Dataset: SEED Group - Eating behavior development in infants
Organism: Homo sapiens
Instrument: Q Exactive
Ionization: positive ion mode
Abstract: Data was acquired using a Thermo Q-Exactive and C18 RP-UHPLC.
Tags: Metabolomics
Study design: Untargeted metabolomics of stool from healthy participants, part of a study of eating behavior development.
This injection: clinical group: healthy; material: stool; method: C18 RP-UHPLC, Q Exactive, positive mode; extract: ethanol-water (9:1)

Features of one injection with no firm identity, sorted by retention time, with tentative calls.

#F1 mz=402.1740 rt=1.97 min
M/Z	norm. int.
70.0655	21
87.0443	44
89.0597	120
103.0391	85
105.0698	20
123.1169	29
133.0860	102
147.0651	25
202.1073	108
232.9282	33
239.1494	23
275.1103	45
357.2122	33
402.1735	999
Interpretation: By mass alone: 123.1169 C9H15+, 105.0698 C8H9+, 103.0391 C4H7O3+, 89.0597 C4H9O2+, 87.0443 C4H7O2+, 70.0655 C4H8N+. Candidate ion formulas, none certain: C18H28NO9+, score 0.10. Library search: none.

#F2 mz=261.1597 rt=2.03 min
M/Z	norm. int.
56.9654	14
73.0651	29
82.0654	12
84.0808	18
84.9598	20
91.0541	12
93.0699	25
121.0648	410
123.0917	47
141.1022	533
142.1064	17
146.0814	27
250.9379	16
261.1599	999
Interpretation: C15H21N2O2+; most likely C15H20N2O2 as [M+H]+. No structure assigned. Estimated probability 0.75.
Peak formulas, by exact mass: m/z 73.0651 C4H9O+ | m/z 93.0699 C7H9+ | m/z 121.0648 C8H9O+ | m/z 123.0917 C7H11N2+ | m/z 141.1022 C7H13N2O+ | m/z 261.1599 C15H21N2O2+ precursor

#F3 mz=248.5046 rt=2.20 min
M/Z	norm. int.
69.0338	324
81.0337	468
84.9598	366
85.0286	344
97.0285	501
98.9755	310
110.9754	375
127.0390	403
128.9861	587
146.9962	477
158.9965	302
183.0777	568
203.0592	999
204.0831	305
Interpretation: No confident formula. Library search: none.

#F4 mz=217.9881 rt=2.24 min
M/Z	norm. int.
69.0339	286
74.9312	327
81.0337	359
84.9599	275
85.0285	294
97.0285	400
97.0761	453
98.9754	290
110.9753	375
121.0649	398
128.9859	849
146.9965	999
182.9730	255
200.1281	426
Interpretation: No confident formula. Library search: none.

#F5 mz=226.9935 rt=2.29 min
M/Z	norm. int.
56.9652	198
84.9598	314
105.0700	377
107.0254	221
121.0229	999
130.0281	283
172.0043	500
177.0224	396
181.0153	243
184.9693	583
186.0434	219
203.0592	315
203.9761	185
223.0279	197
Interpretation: No confident formula. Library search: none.

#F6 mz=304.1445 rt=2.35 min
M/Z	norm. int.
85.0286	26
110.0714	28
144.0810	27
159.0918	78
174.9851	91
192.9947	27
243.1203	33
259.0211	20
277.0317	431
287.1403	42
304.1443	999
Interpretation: By mass alone: 159.0918 C10H11N2+, 144.0810 C10H10N+, 110.0714 C5H8N3+, 85.0286 C4H5O2+. No confident formula. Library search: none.

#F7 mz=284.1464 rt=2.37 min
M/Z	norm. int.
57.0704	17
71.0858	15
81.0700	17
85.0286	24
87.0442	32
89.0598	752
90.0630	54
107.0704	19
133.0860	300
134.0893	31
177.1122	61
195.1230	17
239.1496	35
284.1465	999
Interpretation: By mass alone: 89.0598 C4H9O2+. No confident formula. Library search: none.

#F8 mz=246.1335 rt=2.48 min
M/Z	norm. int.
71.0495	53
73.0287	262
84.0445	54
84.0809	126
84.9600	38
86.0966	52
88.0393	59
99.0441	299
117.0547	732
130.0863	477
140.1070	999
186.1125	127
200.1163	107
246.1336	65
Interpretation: C11H20NO5+; most likely C11H19NO5 as [M+H]+. No structure assigned. Estimated probability 0.81.
Peak formulas, by exact mass: m/z 71.0495 C4H7O+ | m/z 73.0287 C3H5O2+ | m/z 84.0445 C4H6NO+ | m/z 84.0809 C5H10N+ | m/z 86.0966 C5H12N+ | m/z 88.0393 C3H6NO2+ | m/z 99.0441 C5H7O2+ | m/z 117.0547 C5H9O3+ | m/z 130.0863 C6H12NO2+ | m/z 140.1070 C8H14NO+ | m/z 186.1125 C9H16NO3+ | m/z 246.1336 C11H20NO5+ precursor

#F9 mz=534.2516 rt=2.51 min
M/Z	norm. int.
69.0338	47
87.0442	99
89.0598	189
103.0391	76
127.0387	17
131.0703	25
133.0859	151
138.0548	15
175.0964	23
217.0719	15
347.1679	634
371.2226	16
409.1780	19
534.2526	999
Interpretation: By mass alone: 103.0391 C4H7O3+, 89.0598 C4H9O2+, 87.0442 C4H7O2+, 69.0338 C4H5O+. Candidate ion formulas, none certain: C28H40NO7S+, score 0.40. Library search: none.

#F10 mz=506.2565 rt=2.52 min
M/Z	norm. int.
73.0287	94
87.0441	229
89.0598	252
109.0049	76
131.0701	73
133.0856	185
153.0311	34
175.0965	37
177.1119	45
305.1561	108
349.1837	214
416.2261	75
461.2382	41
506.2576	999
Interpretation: By mass alone: 131.0701 C6H11O3+, 89.0598 C4H9O2+, 87.0441 C4H7O2+, 73.0287 C3H5O2+. Candidate ion formulas, none certain: C21H41NNaO11+, score 0.14. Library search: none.

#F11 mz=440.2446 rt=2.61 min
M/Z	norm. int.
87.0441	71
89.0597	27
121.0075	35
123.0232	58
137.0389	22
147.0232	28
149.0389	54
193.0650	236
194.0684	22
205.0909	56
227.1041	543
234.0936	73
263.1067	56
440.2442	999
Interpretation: Ion formula probably C17H39NNaO10+. Another ion of the same compound would help confirm this. Estimated probability 0.52.
Peak formulas, by exact mass: m/z 87.0441 C4H7O2+ | m/z 89.0597 C4H9O2+ | m/z 440.2442 C17H39NNaO10+ precursor

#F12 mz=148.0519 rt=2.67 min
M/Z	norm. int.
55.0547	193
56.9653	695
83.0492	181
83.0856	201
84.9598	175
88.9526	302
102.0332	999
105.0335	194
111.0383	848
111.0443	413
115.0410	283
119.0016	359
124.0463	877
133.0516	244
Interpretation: By mass alone: 83.0856 C6H11+, 83.0492 C5H7O+, 55.0547 C4H7+. No confident formula. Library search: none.

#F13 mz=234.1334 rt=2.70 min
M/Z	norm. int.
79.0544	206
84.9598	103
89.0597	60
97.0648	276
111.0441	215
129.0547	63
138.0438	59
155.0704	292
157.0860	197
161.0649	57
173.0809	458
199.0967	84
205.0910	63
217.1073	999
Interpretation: The ion is C10H20NO5+. This scan alone may not settle the call. Estimated probability 0.98.
Peak formulas, by exact mass: m/z 79.0544 C6H7+ | m/z 89.0597 C4H9O2+ | m/z 97.0648 C6H9O+ | m/z 111.0441 C6H7O2+ | m/z 129.0547 C6H9O3+ | m/z 155.0704 C8H11O3+ | m/z 157.0860 C8H13O3+ | m/z 173.0809 C8H13O4+ | m/z 199.0967 C10H15O4+ | m/z 217.1073 C10H17O5+

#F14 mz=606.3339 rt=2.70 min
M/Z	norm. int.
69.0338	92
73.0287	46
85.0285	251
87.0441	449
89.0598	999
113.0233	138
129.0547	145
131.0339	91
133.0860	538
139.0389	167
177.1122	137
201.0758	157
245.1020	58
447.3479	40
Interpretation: Ion formula probably C25H52NO15+. Estimated probability 0.69.
Peak formulas, by exact mass: m/z 69.0338 C4H5O+ | m/z 73.0287 C3H5O2+ | m/z 85.0285 C4H5O2+ | m/z 87.0441 C4H7O2+ | m/z 89.0598 C4H9O2+ | m/z 113.0233 C5H5O3+ | m/z 129.0547 C6H9O3+ | m/z 131.0339 C5H7O4+ | m/z 139.0389 C7H7O3+ | m/z 177.1122 C8H17O4+ | m/z 201.0758 C9H13O5+ | m/z 245.1020 C11H17O6+

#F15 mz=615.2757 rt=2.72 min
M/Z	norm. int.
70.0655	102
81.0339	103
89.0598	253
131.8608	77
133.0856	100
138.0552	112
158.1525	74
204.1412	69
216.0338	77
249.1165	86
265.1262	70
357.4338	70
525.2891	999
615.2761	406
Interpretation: By mass alone: 138.0552 C7H8NO2+, 89.0598 C4H9O2+, 81.0339 C5H5O+, 70.0655 C4H8N+. No confident formula. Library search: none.

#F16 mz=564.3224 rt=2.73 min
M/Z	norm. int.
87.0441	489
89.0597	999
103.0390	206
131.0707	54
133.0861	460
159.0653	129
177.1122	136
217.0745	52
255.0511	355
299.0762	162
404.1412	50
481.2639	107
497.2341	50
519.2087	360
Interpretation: By mass alone: 131.0707 C6H11O3+, 103.0390 C4H7O3+, 89.0597 C4H9O2+, 87.0441 C4H7O2+. No confident formula. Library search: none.

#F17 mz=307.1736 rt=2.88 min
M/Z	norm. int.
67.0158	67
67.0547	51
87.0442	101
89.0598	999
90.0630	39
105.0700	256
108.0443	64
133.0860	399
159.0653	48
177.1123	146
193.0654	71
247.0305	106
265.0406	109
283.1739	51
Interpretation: By mass alone: 108.0443 C6H6NO+, 105.0700 C8H9+, 89.0598 C4H9O2+, 87.0442 C4H7O2+, 67.0547 C5H7+. Candidate ion formulas, none certain: C14H27O7+, score 0.08. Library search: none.

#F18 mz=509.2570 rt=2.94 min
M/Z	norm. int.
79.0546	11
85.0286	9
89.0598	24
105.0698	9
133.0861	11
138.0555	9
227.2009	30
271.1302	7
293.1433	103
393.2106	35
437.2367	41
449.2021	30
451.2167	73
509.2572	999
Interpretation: Ion formula probably C21H42NaO12+. Another ion of the same compound would help confirm this.

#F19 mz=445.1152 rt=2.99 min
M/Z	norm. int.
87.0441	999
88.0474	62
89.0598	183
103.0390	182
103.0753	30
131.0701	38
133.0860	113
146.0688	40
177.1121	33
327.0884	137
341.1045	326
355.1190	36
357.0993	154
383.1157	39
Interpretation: C18H22N4NaO6S+; most likely C18H22N4O6S as [M+Na]+. No structure assigned. Another ion of the same compound would help confirm this. Estimated probability 0.87.
Peak formulas, by exact mass: m/z 87.0441 C4H7O2+ | m/z 89.0598 C4H9O2+ | m/z 103.0390 C4H7O3+ | m/z 146.0688 C6H9N3Na+ | m/z 357.0993 C15H18N4NaO3S+

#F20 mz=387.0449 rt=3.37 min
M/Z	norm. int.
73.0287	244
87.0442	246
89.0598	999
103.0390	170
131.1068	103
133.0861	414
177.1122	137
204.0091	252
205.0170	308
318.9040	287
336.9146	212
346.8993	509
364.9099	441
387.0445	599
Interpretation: C16H16N2NaO4S2+; most likely C16H16N2O4S2 as [M+Na]+. No structure assigned. This scan alone may not settle the call. Estimated probability 0.87.
Peak formulas, by exact mass: m/z 73.0287 C3H5O2+ | m/z 87.0442 C4H7O2+ | m/z 103.0390 C4H7O3+ | m/z 204.0091 C8H7NNaO2S+ | m/z 205.0170 C8H8NNaO2S+• | m/z 387.0445 C16H16N2NaO4S2+ precursor
Chance of each structure for C16H16N2O4S2 [M+Na]+: CC(=O)Nc1ccc(O)c(SSc2cc(NC(C)=O)ccc2O)c1 (0.31) | Cc1ncc(CSSCc2cnc(C)c(O)c2C=O)c(C=O)c1O (0.03) | COc1ccc(SSc2ccc(OC)cc2C(N)=O)c(C(N)=O)c1 (0.03) | not listed (0.63)

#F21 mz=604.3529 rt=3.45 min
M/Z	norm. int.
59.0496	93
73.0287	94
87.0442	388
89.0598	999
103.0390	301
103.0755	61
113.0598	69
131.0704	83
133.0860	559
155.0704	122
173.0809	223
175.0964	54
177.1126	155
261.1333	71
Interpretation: Candidate ion formulas, none certain: C30H56NO7P2+, score 0.70. The first would be C30H55NO7P2 as [M+H]+. Assuming C30H56NO7P2+: fragment formulas: 175.0964 C8H15O4+, 173.0809 C8H13O4+, 155.0704 C8H11O3+, 131.0704 C6H11O3+, 113.0598 C6H9O2+, 103.0755 C5H11O2+, 103.0390 C4H7O3+, 87.0442 C4H7O2+, 73.0287 C3H5O2+, 59.0496 C3H7O+. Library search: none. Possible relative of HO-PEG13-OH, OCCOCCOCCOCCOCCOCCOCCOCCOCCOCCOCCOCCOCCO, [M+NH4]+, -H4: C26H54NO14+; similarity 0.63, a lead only.

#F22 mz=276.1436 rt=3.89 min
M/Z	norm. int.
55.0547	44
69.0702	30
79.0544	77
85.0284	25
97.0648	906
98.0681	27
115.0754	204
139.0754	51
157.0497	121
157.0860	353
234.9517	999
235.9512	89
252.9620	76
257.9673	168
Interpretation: C12H22NO6+; most likely C12H18O6 as [M+NH4]+. No structure assigned. This scan alone may not settle the call. Estimated probability 0.90.
Peak formulas, by exact mass: m/z 55.0547 C4H7+ | m/z 79.0544 C6H7+ | m/z 97.0648 C6H9O+ | m/z 115.0754 C6H11O2+ | m/z 139.0754 C8H11O2+ | m/z 157.0497 C7H9O4+ | m/z 157.0860 C8H13O3+
Chance of each structure for C12H18O6 [M+NH4]+: (3,4-diacetyloxycyclohexyl) acetate, CC(=O)OC1CCC(OC(C)=O)C(OC(C)=O)C1 (0.05) | (2,3-diacetyloxycyclohexyl) acetate, CC(=O)OC1CCCC(OC(C)=O)C1OC(C)=O (0.04) | [(2R,3S)-2,3-diacetyloxyhex-5-enyl] acetate, C=CCC(OC(C)=O)C(COC(C)=O)OC(C)=O (0.03) | 2,2-bis(acetyloxymethyl)but-3-enyl acetate, C=CC(COC(C)=O)(COC(C)=O)COC(C)=O (0.03) | not listed (0.85)

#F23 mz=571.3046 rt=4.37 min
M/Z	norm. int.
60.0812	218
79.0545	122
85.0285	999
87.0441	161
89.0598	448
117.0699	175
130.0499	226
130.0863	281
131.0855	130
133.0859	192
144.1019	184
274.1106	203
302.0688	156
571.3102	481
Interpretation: Candidate ion formulas, none certain: C28H47N2O8S+, score 0.62. The first would be C28H46N2O8S as [M+H]+. Assuming C28H47N2O8S+: peaks explained: 302.0688 C12H16NO6S+, 274.1106 C12H20NO4S+, 144.1019 C7H14NO2+, 131.0855 C10H11+, 130.0863 C6H12NO2+, 130.0499 C5H8NO3+, 117.0699 C9H9+, 87.0441 C4H7O2+, 85.0285 C4H5O2+, 79.0545 C6H7+, 60.0812 C3H10N+. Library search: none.

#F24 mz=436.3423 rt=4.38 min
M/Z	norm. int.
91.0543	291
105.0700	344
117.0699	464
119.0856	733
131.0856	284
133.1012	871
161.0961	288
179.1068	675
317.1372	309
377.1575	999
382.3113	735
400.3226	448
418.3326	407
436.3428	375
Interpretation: C26H46NO4+; most likely C26H45NO4 as [M+H]+. No structure assigned. Estimated probability 0.80.
Peak formulas, by exact mass: m/z 91.0543 C7H7+ | m/z 105.0700 C8H9+ | m/z 117.0699 C9H9+ | m/z 119.0856 C9H11+ | m/z 131.0856 C10H11+ | m/z 161.0961 C11H13O+ | m/z 179.1068 C11H15O2+ | m/z 382.3113 C26H40NO+ | m/z 400.3226 C26H42NO2+ | m/z 418.3326 C26H44NO3+ | m/z 436.3428 C26H46NO4+ precursor

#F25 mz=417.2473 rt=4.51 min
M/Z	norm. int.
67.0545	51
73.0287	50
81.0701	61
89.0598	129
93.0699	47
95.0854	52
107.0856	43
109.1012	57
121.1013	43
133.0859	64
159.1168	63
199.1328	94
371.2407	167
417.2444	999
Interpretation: Mass differences fit CH2O2 to 371.2407. By mass alone: 159.1168 C12H15+, 121.1013 C9H13+, 109.1012 C8H13+, 107.0856 C8H11+, 95.0854 C7H11+, 93.0699 C7H9+, 89.0598 C4H9O2+, 81.0701 C6H9+, 73.0287 C3H5O2+, 67.0545 C5H7+. No confident formula. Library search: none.

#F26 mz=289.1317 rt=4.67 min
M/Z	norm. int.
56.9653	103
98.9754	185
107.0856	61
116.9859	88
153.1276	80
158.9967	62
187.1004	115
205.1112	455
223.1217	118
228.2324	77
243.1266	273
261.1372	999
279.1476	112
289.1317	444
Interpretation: Probably not a sample metabolite as such: calcium adduct ion, CaC12H25O5+. Estimated probability 0.70.

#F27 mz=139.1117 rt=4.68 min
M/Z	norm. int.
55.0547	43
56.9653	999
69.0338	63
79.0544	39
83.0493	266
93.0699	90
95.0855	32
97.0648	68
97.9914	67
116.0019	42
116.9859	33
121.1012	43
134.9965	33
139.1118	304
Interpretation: The ion is C9H15O+. Much of the strong signal is not assigned to this ion.

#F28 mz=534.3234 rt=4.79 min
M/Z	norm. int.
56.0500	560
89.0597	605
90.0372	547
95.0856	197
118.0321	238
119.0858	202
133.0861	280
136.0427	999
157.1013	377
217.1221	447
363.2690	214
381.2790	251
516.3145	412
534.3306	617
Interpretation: Mass differences fit H2O to 516.3145. By mass alone: 157.1013 C12H13+, 119.0858 C9H11+, 95.0856 C7H11+, 89.0597 C4H9O2+, 56.0500 C3H6N+. No confident formula. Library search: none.

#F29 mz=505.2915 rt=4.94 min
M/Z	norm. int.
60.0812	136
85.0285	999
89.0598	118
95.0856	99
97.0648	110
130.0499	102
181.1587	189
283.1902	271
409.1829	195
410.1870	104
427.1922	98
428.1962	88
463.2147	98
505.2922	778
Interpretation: By mass alone: 130.0499 C5H8NO3+, 97.0648 C6H9O+, 95.0856 C7H11+, 89.0598 C4H9O2+, 85.0285 C4H5O2+, 60.0812 C3H10N+. No confident formula. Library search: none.
